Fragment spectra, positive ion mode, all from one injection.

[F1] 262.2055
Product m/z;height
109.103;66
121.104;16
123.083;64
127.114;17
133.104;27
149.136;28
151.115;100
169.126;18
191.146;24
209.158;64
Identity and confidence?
No confident match or formula. tR 200 s.

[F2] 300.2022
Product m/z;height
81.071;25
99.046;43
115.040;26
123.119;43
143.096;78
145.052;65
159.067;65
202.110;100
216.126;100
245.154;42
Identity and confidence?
Small ions: 123.119 C9H15+, 81.071 C6H9+. tR 170 s.

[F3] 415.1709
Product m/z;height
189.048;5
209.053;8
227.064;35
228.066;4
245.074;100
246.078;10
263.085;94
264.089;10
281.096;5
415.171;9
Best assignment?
Candidate ion formulas, none certain: C22H27N2O4S+ (92% of fragment height). tR 208 s.

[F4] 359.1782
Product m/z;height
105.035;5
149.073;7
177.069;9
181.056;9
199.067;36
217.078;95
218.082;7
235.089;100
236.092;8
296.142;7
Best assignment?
Candidate ion formulas, none certain: C20H24FN2O3+ (87% of fragment height); C15H27N4O4S+ (94% of fragment height). tR 182 s.

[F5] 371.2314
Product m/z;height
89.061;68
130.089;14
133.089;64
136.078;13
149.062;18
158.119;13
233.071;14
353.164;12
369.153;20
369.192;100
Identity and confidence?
Small ions: 89.061 C4H9O2+. Often a marker: 89.061 (polyethylene glycol unit); isomers are possible. tR 168 s.

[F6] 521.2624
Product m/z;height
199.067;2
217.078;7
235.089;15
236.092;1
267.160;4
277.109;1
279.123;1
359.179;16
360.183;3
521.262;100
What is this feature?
Ion formula C22H42NaO12+; adduct and structure open. This ion alone may not settle the call. tR 183 s.

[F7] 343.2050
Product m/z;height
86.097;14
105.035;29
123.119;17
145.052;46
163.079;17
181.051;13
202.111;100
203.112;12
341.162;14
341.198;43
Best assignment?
Small ions: 123.119 C9H15+, 86.097 C5H12N+. tR 173 s.

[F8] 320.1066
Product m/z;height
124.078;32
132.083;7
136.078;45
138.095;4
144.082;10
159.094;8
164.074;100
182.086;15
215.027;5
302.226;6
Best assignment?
Candidate ion formulas, none certain: C15H18N3O3S+ (83% of fragment height). If right, neutral C15H17N3O3S, [M+H]+. Assuming C15H18N3O3S+: peaks explained: 215.027 C11H7N2OS+, 159.094 C10H11N2+, 144.082 C10H10N+, 136.078 C8H10NO+, 132.083 C9H10N+, 124.078 C7H10NO+. tR 188 s.

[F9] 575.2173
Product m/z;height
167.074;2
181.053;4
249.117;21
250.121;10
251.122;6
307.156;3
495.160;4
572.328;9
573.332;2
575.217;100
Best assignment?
[M+Na]+ of C27H36O12; probably Lyoniside, COc1cc(C2c3c(cc(OC)c(O)c3OC)CC(CO)C2COC2OCC(O)C(O)C2O)cc(OC)c1O or a near isomer. A better scan would help confirm this. (p = 0.71). tR 196 s.
Chance of each structure for C27H36O12 [M+Na]+: Lyoniside, COc1cc(C2c3c(cc(OC)c(O)c3OC)CC(CO)C2COC2OCC(O)C(O)C2O)cc(OC)c1O, p=21%; COc1cc(C2c3c(cc(OC)c(OC4OCC(O)C(O)C4O)c3OC)CC(CO)C2CO)cc(OC)c1O, p=4%; other, p=75%
Annotated peaks: 181.053: C9H9O4+; 249.117: C14H17O4+; 495.160: C23H27O12+ (C4H9Na lost); 575.217: C27H36NaO12+ (precursor)

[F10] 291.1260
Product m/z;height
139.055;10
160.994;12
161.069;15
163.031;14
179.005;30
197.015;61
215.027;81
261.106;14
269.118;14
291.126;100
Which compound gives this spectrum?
No annotation. tR 190 s.

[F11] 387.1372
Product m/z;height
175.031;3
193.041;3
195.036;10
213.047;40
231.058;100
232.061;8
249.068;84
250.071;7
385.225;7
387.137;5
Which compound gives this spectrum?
Reads as metal adduct ion. (p = 0.60). tR 179 s.

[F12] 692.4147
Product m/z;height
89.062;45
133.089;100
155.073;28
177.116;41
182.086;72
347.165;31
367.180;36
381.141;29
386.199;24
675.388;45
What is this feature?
Ion formula probably C30H62NO16+. A better scan would help confirm this. (p = 0.62). tR 206 s.
Annotated peaks: 89.062: C4H9O2+; 133.089: C6H13O3+; 155.073: C8H11O3+; 347.165: C23H23O3+; 367.180: C19H27O7+; 675.388: C30H59O16+ (NH3 lost)

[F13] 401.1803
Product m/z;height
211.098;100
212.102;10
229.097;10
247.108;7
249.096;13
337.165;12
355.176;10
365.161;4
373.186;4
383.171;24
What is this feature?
Candidate ion formulas, none certain: C14H29N2O11+ (88% of fragment height). Precursor loses H2O to 383.171, CH2O2 to 355.176, CH2O2 + H2O to 337.165. tR 211 s.

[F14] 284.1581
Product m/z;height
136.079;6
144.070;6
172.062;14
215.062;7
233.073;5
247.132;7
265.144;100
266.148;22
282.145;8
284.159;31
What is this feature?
Candidate ion formulas, none certain: C11H23N3NaO4+ (65% of fragment height). tR 166 s.

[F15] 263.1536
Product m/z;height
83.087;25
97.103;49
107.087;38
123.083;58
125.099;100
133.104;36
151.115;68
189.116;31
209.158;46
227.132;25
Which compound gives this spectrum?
Precursor loses 2 H2O to 227.132. Small ions: 107.087 C8H11+, 97.103 C7H13+, 83.087 C6H11+. tR 205 s.

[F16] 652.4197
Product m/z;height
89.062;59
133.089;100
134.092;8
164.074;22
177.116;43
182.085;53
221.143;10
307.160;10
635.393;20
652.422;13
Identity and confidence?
Ion formula probably C28H62NO15+. A better scan would help confirm this. (p = 0.75). tR 207 s.
Annotated peaks: 89.062: C4H9O2+; 133.089: C6H13O3+; 182.085: C9H12NO3+; 635.393: C28H59O15+ (NH3 lost); 652.422: C28H62NO15+ (precursor)

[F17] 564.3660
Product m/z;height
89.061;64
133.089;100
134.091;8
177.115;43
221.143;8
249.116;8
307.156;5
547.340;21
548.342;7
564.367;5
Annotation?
[M+NH4]+ of C24H50O13, probably dodecaethylene glycol, OCCOCCOCCOCCOCCOCCOCCOCCOCCOCCOCCOCCO. Class: Organooxygen compounds. A better scan would help confirm this. (p = 0.70). tR 197 s.
Chance of each structure for C24H50O13 [M+NH4]+: dodecaethylene glycol, OCCOCCOCCOCCOCCOCCOCCOCCOCCOCCOCCOCCO, p=70%; other, p=30%
Annotated peaks: 89.061: C4H9O2+; 133.089: C6H13O3+; 177.115: C8H17O4+; 307.156: C17H23O5+; 547.340: C24H51O13+ (NH3 lost); 564.367: C24H54NO13+ (precursor)

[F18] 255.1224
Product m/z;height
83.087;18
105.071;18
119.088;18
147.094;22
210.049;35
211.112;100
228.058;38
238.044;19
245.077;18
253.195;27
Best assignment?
Small ions: 83.087 C6H11+. tR 208 s.

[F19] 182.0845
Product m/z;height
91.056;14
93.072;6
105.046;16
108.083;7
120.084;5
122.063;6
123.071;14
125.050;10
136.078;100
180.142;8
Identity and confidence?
Small ions: 108.083 C7H10N+, 93.072 C7H9+. tR 189 s.

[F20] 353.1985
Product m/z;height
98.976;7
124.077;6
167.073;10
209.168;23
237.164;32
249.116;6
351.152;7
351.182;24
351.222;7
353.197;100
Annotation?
Candidate ion formulas, none certain: C19H30ClN2O2+ (79% of fragment height). tR 186 s.

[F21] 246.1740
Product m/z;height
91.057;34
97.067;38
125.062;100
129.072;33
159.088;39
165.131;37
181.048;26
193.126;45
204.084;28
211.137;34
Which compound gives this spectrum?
Precursor loses H2O + NH3 to 211.137. tR 194 s.

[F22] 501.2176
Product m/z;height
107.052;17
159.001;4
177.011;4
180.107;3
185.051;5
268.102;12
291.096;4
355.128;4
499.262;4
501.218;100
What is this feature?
Likely calcium adduct ion: CaC18H39NO12+. (p = 0.57). tR 215 s.

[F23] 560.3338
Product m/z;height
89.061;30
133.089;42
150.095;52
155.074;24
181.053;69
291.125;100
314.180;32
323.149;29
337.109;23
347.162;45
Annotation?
Ion formula probably C24H50NO13+. A better scan would help confirm this. (p = 0.74). tR 192 s.
Annotated peaks: 89.061: C4H9O2+; 133.089: C6H13O3+; 181.053: C9H9O4+; 291.125: C16H19O5+; 314.180: C12H28NO8+; 347.162: C12H27O11+

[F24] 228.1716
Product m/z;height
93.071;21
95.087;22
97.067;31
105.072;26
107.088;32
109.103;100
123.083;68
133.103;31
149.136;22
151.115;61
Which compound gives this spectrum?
Candidate ion formulas, none certain: C11H22N3O2+ (95% of fragment height). Small ions: 109.103 C8H13+, 107.088 C8H11+, 97.067 C6H9O+, 95.087 C7H11+. tR 201 s.

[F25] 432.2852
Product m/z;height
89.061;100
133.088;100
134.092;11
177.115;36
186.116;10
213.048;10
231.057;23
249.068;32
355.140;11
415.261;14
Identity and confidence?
[M+NH4]+ of C18H38O10, probably Nonaethylene glycol, OCCOCCOCCOCCOCCOCCOCCOCCOCCO. Class: Organooxygen compounds. (p = 0.84). tR 179 s.
Chance of each structure for C18H38O10 [M+NH4]+: Nonaethylene glycol, OCCOCCOCCOCCOCCOCCOCCOCCOCCO, p=84%; other, p=16%
Annotated peaks: 89.061: C4H9O2+; 133.088: C6H13O3+; 177.115: C8H17O4+; 186.116: C9H16NO3+; 415.261: C18H39O10+ (NH3 lost)

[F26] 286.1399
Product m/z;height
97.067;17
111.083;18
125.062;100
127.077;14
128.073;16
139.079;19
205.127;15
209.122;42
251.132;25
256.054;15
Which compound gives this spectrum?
Small ions: 128.073 C6H10NO2+, 111.083 C7H11O+. tR 206 s.

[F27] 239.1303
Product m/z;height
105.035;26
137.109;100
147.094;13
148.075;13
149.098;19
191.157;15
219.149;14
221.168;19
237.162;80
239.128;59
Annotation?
Small ions: 137.109 C8H13N2+. tR 172 s.

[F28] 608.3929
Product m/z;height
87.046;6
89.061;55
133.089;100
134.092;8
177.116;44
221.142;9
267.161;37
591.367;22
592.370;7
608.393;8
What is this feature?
Ion formula C26H58NO14+; adduct and structure open. Class: Organooxygen compounds. A better scan would help confirm this. (p = 0.93). tR 202 s.
Annotated peaks: 87.046: C4H7O2+; 89.061: C4H9O2+; 133.089: C6H13O3+; 267.161: C15H23O4+; 591.367: C26H55O14+ (NH3 lost); 608.393: C26H58NO14+ (precursor)

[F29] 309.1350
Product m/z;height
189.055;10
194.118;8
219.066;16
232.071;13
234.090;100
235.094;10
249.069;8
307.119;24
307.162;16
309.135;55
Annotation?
No confident match or formula. tR 181 s.

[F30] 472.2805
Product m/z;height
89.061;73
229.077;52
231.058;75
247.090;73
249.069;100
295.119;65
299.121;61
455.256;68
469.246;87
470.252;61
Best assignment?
Ion formula probably C20H42NO11+. A better scan would help confirm this. tR 177 s.

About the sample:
Species: Homo sapiens
Mass spectrometer: impact
This injection: extract: methanol-water (1:1); material: feces; clinical group: type 1 diabetes; method: C18 reverse phase, positive ESI, Bruker Maxis Impact
Dataset: SEED Grants - - Fecal
